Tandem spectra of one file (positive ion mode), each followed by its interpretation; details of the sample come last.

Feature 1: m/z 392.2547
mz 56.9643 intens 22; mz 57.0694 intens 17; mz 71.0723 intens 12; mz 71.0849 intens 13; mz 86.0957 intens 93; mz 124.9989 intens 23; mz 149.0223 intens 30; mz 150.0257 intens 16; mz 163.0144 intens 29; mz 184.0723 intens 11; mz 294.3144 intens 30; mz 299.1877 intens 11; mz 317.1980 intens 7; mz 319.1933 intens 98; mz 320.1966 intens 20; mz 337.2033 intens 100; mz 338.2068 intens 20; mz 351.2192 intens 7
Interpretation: Low-mass fragments fit 86.0957 C5H12N+, 71.0849 C5H11+, 57.0694 C4H9+. It comes off at 1040 s.

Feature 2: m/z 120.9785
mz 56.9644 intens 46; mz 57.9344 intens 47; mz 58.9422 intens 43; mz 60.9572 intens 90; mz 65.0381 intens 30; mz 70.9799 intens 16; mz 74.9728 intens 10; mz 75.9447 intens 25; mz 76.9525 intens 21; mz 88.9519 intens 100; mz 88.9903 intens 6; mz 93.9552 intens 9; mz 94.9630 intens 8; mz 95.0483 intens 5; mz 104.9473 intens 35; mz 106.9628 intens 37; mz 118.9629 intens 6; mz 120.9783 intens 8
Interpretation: Likely inorganic or metal-containing ion. It comes off at 1043 s.

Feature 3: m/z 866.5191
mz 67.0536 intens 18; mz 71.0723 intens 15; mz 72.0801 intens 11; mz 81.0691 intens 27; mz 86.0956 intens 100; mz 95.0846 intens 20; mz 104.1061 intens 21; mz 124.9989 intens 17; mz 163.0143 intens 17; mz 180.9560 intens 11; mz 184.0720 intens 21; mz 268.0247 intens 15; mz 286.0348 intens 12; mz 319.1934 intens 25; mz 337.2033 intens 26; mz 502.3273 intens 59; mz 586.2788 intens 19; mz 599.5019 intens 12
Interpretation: Low-mass fragments fit 104.1061 C5H14NO+, 95.0846 C7H11+, 86.0956 C5H12N+, 81.0691 C6H9+, 72.0801 C4H10N+, 67.0536 C5H7+. It comes off at 1041 s.

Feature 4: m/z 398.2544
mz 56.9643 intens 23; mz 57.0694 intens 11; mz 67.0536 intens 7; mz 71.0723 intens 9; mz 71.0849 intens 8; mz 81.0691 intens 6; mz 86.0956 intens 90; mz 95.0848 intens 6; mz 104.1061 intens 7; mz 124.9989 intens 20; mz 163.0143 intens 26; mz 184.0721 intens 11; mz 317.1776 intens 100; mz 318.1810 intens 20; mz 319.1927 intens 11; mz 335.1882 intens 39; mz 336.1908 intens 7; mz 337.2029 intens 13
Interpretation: Low-mass fragments fit 104.1061 C5H14NO+, 95.0848 C7H11+, 86.0956 C5H12N+, 81.0691 C6H9+, 71.0849 C5H11+, 67.0536 C5H7+, 57.0694 C4H9+. It comes off at 1041 s.

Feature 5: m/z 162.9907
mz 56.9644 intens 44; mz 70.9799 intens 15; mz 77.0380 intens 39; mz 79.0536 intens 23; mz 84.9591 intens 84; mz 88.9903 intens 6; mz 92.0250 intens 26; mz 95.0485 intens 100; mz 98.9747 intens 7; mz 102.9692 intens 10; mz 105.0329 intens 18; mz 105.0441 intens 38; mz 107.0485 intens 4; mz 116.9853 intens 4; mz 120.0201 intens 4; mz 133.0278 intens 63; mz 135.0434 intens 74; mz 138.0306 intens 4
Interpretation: Likely calcium adduct ion: CaC3H7O5+. It comes off at 1043 s.

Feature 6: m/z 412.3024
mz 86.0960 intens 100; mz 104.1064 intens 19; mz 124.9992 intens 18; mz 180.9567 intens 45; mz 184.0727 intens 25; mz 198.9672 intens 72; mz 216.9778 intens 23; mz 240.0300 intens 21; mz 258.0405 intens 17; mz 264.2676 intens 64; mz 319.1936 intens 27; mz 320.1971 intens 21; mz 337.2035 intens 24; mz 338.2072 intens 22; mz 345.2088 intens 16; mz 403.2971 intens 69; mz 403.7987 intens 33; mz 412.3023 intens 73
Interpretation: Low-mass fragments fit 104.1064 C5H14NO+, 86.0960 C5H12N+. It comes off at 1044 s.

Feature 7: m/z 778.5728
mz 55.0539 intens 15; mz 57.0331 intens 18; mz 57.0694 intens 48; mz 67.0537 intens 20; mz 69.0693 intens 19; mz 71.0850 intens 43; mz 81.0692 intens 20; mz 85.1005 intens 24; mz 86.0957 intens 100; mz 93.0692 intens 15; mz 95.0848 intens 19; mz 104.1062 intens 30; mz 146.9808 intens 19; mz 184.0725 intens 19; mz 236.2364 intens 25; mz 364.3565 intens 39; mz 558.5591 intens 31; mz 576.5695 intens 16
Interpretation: Low-mass fragments fit 104.1062 C5H14NO+, 95.0848 C7H11+, 93.0692 C7H9+, 86.0957 C5H12N+, 85.1005 C6H13+, 81.0692 C6H9+, 71.0850 C5H11+, 69.0693 C5H9+, 67.0537 C5H7+, 57.0694 C4H9+, 57.0331 C3H5O+, 55.0539 C4H7+. It comes off at 1044 s.

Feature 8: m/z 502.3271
mz 67.0539 intens 6 <C5H7+>; mz 71.0725 intens 9; mz 73.0464 intens 4; mz 81.0695 intens 8 <C6H9+>; mz 86.0959 intens 100 <C5H12N+>; mz 87.0993 intens 21; mz 95.0850 intens 6 <C7H11+>; mz 124.9992 intens 26 <C2H6O4P+>; mz 149.0441 intens 4; mz 163.0148 intens 30 <C5H8O4P+>; mz 164.0182 intens 9; mz 167.0549 intens 8; mz 181.0253 intens 7 <C5H10O5P+>; mz 184.0727 intens 10 <C5H15NO4P+>; mz 299.0609 intens 12; mz 344.9748 intens 4; mz 349.1308 intens 5; mz 444.2576 intens 16
Interpretation: Best ion formula, uncertain: C26H49NO6P+. It comes off at 1039 s.

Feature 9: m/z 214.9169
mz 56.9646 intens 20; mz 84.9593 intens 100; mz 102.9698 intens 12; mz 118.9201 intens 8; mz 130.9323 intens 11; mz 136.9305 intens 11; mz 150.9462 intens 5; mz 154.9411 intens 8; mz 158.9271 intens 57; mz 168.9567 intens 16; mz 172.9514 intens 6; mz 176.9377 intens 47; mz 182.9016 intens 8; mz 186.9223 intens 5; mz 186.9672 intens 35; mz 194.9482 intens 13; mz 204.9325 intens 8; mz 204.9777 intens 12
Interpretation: Likely inorganic or metal-containing ion. It comes off at 1043 s.

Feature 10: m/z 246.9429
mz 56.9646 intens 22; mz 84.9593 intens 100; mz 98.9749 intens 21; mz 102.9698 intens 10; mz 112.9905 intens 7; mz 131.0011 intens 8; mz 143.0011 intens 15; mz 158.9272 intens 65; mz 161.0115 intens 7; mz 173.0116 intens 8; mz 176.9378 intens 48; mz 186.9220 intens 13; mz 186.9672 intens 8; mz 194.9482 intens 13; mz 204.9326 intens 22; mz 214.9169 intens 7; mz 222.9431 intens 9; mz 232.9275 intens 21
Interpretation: Likely inorganic or metal-containing ion. It comes off at 1044 s.

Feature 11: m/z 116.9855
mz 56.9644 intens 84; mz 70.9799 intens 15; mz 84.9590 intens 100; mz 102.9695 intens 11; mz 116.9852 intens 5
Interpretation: Likely inorganic or metal-containing ion. It comes off at 1040 s.

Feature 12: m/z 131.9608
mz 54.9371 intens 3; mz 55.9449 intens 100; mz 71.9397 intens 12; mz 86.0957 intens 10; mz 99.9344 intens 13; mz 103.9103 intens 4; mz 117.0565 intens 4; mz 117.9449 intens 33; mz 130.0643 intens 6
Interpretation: Likely inorganic or metal-containing ion. This scan alone may not settle the call. It comes off at 1043 s.

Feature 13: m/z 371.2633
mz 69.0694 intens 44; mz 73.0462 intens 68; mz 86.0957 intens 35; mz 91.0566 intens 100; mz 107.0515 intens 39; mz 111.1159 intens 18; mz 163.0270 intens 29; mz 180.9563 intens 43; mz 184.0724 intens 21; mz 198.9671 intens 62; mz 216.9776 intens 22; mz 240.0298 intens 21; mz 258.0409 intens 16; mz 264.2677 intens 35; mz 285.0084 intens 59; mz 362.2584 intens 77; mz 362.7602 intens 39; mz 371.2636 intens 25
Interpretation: Low-mass fragments fit 111.1159 C8H15+, 86.0957 C5H12N+, 69.0694 C5H9+. It comes off at 1038 s.

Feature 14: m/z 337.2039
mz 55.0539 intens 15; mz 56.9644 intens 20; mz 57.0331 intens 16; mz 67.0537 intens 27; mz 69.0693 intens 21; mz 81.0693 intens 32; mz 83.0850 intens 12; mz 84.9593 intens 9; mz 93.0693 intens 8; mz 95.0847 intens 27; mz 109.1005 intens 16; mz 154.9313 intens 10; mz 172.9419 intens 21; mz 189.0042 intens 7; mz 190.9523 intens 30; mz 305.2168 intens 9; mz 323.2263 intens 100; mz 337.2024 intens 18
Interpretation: Low-mass fragments fit 109.1005 C8H13+, 95.0847 C7H11+, 93.0693 C7H9+, 83.0850 C6H11+, 81.0693 C6H9+, 69.0693 C5H9+, 67.0537 C5H7+, 57.0331 C3H5O+, 55.0539 C4H7+. It comes off at 1041 s.

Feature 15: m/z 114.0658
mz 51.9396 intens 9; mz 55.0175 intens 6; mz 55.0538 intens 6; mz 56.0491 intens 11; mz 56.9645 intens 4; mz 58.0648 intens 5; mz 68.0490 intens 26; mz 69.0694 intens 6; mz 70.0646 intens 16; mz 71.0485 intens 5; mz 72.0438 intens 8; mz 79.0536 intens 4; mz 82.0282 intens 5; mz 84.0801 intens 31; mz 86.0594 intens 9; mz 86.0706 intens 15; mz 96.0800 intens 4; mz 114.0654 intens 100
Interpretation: C4H8N3O+; most likely C4H7N3O as [M+H]+. No structure assigned. It comes off at 1042 s.

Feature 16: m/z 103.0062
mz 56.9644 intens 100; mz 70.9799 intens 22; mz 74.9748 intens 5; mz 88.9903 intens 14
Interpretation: Likely calcium adduct ion: CaC2H7O2+. It comes off at 1042 s.

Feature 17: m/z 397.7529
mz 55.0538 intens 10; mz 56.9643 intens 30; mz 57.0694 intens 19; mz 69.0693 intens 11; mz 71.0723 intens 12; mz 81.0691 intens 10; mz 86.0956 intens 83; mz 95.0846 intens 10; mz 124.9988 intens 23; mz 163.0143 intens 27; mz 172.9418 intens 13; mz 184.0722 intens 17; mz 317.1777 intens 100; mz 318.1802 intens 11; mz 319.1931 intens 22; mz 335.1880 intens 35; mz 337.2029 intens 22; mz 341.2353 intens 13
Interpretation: Low-mass fragments fit 95.0846 C7H11+, 86.0956 C5H12N+, 81.0691 C6H9+, 69.0693 C5H9+, 57.0694 C4H9+, 55.0538 C4H7+. It comes off at 1044 s.

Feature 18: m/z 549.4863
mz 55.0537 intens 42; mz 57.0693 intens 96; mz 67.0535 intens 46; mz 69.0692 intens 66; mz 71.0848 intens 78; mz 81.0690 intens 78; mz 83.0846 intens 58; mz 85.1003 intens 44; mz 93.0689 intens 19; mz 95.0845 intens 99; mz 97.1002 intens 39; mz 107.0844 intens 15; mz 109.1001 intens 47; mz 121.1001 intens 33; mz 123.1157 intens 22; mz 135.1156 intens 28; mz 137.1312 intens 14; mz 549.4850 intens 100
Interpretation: Low-mass fragments fit 137.1312 C10H17+, 135.1156 C10H15+, 123.1157 C9H15+, 121.1001 C9H13+, 109.1001 C8H13+, 107.0844 C8H11+, 97.1002 C7H13+, 95.0845 C7H11+, 93.0689 C7H9+, 85.1003 C6H13+, 83.0846 C6H11+, 81.0690 C6H9+, 71.0848 C5H11+, 69.0692 C5H9+, 67.0535 C5H7+, 57.0693 C4H9+, 55.0537 C4H7+. It comes off at 1042 s.

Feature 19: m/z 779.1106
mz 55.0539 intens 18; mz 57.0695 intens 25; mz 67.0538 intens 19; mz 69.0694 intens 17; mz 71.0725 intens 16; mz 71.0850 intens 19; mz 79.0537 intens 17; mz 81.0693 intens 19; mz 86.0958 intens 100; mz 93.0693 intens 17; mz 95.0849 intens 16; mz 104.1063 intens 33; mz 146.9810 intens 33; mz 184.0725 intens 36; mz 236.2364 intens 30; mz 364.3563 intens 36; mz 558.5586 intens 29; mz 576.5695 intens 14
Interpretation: Low-mass fragments fit 104.1063 C5H14NO+, 95.0849 C7H11+, 93.0693 C7H9+, 86.0958 C5H12N+, 81.0693 C6H9+, 79.0537 C6H7+, 71.0850 C5H11+, 69.0694 C5H9+, 67.0538 C5H7+, 57.0695 C4H9+, 55.0539 C4H7+. It comes off at 1040 s.

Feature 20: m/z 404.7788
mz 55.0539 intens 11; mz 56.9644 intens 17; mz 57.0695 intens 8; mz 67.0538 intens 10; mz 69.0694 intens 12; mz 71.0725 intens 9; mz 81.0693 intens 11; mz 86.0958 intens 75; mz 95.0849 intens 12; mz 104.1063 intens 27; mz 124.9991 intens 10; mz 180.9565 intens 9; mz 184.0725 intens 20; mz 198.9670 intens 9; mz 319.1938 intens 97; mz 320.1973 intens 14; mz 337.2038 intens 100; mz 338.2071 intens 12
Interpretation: Low-mass fragments fit 104.1063 C5H14NO+, 95.0849 C7H11+, 86.0958 C5H12N+, 81.0693 C6H9+, 69.0694 C5H9+, 67.0538 C5H7+, 57.0695 C4H9+, 55.0539 C4H7+. It comes off at 1041 s.

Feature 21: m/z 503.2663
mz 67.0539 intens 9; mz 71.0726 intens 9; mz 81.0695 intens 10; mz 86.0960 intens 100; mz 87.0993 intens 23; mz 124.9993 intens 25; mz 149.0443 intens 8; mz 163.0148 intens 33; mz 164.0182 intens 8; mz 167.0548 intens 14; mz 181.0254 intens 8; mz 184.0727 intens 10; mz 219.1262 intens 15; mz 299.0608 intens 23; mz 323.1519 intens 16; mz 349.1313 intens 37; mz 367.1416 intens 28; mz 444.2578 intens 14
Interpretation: Low-mass fragments fit 167.0548 C6H7N4O2+, 149.0443 C6H5N4O+, 86.0960 C5H12N+, 81.0695 C6H9+, 67.0539 C5H7+. It comes off at 1043 s.

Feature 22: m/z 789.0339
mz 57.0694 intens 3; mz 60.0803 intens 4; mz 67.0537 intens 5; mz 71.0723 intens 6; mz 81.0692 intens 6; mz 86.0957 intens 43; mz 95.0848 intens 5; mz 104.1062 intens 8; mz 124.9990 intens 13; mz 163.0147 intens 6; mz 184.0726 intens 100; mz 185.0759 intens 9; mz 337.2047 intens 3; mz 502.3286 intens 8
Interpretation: Low-mass fragments fit 104.1062 C5H14NO+, 95.0848 C7H11+, 86.0957 C5H12N+, 81.0692 C6H9+. It comes off at 1041 s.

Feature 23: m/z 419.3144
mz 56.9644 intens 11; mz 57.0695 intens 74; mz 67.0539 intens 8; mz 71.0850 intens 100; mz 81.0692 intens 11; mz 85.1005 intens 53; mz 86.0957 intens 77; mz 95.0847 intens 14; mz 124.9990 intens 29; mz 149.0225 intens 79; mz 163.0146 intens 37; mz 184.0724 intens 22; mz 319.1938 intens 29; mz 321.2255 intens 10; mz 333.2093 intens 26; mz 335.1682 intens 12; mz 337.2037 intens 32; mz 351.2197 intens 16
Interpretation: Low-mass fragments fit 95.0847 C7H11+, 86.0957 C5H12N+, 85.1005 C6H13+, 81.0692 C6H9+, 71.0850 C5H11+, 67.0539 C5H7+, 57.0695 C4H9+. It comes off at 1042 s.

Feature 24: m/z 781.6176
mz 57.0695 intens 6 <C4H9+>; mz 67.0538 intens 5 <C5H7+>; mz 71.0723 intens 12; mz 71.0850 intens 4 <C5H11+>; mz 86.0957 intens 76 <C5H12N+>; mz 95.0847 intens 5 <C7H11+>; mz 104.1062 intens 8 <C5H14NO+>; mz 124.9991 intens 13; mz 146.9809 intens 36 <C2H5NaO4P+>; mz 180.9564 intens 5; mz 184.0725 intens 100; mz 198.9660 intens 4; mz 236.2363 intens 5 <C16H30N+>; mz 478.3287 intens 8; mz 506.3633 intens 5; mz 558.5602 intens 4; mz 598.5538 intens 52; mz 722.5450 intens 15
Interpretation: Best ion formula, uncertain: C43H87N2NaO6P+. It comes off at 1043 s.

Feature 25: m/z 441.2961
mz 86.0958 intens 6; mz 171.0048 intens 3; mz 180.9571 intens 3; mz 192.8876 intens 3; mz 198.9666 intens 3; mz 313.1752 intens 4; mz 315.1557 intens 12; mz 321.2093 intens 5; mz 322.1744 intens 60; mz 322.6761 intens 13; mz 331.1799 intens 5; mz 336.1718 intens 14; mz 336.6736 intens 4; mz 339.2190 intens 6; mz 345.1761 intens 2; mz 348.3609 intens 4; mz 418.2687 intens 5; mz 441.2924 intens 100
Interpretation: Best ion formula, uncertain: C26H42NaO4+. It comes off at 1044 s.

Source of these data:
Organism or sample type: Homo sapiens
Acquired on: Orbitrap Fusion Lumos
Preparation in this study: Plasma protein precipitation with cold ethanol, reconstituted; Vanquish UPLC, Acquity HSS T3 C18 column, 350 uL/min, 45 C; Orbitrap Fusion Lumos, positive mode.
This injection: material: plasma (NIST RM 8231 suite); extract: cold ethanol protein precipitation; group: suite 3 material C; method: C18 HSS T3, positive mode
Data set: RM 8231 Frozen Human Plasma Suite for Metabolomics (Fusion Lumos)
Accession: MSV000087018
